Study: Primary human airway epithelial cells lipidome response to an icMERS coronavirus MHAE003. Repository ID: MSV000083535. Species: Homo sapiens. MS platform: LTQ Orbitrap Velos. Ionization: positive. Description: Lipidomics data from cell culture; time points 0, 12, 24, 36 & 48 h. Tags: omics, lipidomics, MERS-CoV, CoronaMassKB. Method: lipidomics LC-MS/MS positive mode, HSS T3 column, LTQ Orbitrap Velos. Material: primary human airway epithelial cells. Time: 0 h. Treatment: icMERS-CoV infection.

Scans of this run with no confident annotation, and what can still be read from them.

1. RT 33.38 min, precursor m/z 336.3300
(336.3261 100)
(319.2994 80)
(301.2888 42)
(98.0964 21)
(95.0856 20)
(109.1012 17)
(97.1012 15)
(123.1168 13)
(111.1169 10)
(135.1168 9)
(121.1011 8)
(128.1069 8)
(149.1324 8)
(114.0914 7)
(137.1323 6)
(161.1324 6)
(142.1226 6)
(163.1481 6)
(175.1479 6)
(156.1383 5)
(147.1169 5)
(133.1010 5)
Fragments with one fitting formula: 135.1168 C10H15+, 133.1010 C10H13+, 123.1168 C9H15+, 121.1011 C9H13+, 111.1169 C8H15+, 109.1012 C8H13+, 98.0964 C6H12N+, 97.1012 C7H13+, 95.0856 C7H11+. No formula scored well. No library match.

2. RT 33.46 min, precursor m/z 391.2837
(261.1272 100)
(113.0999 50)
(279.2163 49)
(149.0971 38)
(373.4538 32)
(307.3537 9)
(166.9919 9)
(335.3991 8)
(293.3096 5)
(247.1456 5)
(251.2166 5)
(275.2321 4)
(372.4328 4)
Best ion formula, uncertain: C24H39O4+. Some main peaks are unassigned, so the spectrum may be mixed.

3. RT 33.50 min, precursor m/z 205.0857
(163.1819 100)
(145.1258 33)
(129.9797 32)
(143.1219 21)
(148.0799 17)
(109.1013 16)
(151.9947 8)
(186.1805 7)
Best ion formula, uncertain: C12H13O3+. Some main peaks are unassigned, so the spectrum may be mixed.

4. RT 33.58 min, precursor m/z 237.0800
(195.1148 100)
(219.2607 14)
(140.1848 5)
Best ion formula, uncertain: C10H13N4OS+. This scan alone may not settle the call. Some main peaks are unassigned, so the spectrum may be mixed.

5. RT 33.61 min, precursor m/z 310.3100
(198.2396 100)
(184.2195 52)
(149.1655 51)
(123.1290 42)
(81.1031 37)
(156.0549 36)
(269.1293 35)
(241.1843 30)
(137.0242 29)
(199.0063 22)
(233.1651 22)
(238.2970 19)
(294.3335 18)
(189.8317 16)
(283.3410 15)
Best ion formula, uncertain: C20H40NO+. This scan alone may not settle the call. Some main peaks are unassigned, so the spectrum may be mixed.

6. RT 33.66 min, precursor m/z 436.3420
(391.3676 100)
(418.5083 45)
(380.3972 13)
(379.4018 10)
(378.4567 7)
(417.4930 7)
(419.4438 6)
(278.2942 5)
Best ion formula, uncertain: C26H46NO4+. This scan alone may not settle the call. Some main peaks are unassigned, so the spectrum may be mixed.

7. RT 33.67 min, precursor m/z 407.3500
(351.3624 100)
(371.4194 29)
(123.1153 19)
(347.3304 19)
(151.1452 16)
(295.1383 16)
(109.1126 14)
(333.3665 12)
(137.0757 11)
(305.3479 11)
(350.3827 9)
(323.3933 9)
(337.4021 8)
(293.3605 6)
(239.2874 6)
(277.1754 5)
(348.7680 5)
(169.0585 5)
Best ion formula, uncertain: C24H48NaO3+. This scan alone may not settle the call.

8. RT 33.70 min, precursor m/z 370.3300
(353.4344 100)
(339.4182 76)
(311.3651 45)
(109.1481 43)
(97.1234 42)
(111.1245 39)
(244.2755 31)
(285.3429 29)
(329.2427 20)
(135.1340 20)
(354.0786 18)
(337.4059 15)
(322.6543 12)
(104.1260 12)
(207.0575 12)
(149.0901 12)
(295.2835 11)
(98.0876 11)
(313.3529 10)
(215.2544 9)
Best ion formula, uncertain: C22H44NO3+. This scan alone may not settle the call. Some main peaks are unassigned, so the spectrum may be mixed.

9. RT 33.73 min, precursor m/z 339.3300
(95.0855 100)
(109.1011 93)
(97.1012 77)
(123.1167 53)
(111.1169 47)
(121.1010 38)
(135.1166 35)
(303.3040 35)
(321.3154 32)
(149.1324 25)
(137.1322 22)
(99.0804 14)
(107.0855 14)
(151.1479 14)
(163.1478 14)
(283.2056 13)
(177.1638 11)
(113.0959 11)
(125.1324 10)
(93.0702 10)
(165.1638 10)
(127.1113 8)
Fragments with one fitting formula: 137.1322 C10H17+, 135.1166 C10H15+, 125.1324 C9H17+, 123.1167 C9H15+, 121.1010 C9H13+, 111.1169 C8H15+, 109.1011 C8H13+, 107.0855 C8H11+, 97.1012 C7H13+, 95.0855 C7H11+, 93.0702 C7H9+. No formula scored well. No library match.

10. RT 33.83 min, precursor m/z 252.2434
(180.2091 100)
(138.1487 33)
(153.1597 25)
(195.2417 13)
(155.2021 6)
Composition C15H30N3+; not identified further. This scan alone may not settle the call. Some main peaks are unassigned, so the spectrum may be mixed.

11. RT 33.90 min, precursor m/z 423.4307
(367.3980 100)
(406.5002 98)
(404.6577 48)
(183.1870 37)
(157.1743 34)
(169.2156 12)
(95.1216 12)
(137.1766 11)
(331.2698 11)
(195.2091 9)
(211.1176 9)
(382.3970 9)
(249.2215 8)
Best ion formula, uncertain: C27H55N2O+. This scan alone may not settle the call. Some main peaks are unassigned, so the spectrum may be mixed.

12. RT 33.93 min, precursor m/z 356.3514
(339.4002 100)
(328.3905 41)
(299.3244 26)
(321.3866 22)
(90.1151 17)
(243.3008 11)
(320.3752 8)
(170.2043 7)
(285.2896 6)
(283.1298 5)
Composition C22H46NO2+; not identified further. Some main peaks are unassigned, so the spectrum may be mixed.

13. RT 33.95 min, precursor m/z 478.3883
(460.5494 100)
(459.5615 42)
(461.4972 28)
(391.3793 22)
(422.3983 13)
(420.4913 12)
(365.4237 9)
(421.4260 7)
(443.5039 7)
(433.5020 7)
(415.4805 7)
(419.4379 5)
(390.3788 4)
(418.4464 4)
Best ion formula, uncertain: C29H52NO4+. This scan alone may not settle the call.

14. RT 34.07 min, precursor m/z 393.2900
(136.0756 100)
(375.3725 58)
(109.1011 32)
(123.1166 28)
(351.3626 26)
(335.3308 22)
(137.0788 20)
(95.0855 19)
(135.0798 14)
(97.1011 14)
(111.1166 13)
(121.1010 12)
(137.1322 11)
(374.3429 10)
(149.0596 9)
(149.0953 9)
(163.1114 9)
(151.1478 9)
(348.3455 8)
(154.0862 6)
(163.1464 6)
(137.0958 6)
Fragments with one fitting formula: 151.1478 C11H19+, 137.1322 C10H17+, 123.1166 C9H15+, 121.1010 C9H13+, 111.1166 C8H15+, 109.1011 C8H13+, 97.1011 C7H13+, 95.0855 C7H11+. No formula scored well. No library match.

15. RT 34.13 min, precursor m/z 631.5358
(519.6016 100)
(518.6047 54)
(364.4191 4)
Likely inorganic or metal-containing ion. This scan alone may not settle the call.

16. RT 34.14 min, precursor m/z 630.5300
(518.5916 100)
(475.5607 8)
Likely inorganic or metal-containing ion.

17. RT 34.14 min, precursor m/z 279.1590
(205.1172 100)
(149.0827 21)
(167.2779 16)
Best ion formula, uncertain: C16H23O4+. Some main peaks are unassigned, so the spectrum may be mixed.

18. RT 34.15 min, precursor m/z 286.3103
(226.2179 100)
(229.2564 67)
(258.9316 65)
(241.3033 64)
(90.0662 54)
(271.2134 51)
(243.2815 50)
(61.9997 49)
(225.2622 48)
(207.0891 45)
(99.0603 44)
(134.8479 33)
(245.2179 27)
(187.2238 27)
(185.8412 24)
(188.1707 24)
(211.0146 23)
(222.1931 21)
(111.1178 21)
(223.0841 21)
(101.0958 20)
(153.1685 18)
Best ion formula, uncertain: C18H40NO+. This scan alone may not settle the call. Some main peaks are unassigned, so the spectrum may be mixed.

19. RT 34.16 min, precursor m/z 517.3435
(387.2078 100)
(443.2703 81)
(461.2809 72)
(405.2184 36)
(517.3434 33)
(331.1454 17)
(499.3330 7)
Mass differences fit C4H8 to 461.2809. Formula candidates: C31H50O4P+, score 0.46; C33H45N2O3+, score 0.11. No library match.

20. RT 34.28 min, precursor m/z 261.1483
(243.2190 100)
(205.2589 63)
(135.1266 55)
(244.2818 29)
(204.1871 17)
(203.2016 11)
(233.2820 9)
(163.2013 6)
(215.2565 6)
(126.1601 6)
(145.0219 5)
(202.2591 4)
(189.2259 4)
Composition C16H21O3+; not identified further. This scan alone may not settle the call. Some main peaks are unassigned, so the spectrum may be mixed.

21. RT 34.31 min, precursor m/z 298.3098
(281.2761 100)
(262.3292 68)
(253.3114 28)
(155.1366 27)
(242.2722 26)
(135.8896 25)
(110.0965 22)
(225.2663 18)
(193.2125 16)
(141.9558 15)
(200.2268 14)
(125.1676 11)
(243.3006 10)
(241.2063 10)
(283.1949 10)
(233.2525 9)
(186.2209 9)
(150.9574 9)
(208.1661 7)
Composition C19H40NO+; not identified further. Some main peaks are unassigned, so the spectrum may be mixed.

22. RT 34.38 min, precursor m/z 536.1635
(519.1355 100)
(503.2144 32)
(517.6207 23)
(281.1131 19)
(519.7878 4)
Likely siloxane background ion. This scan alone may not settle the call.
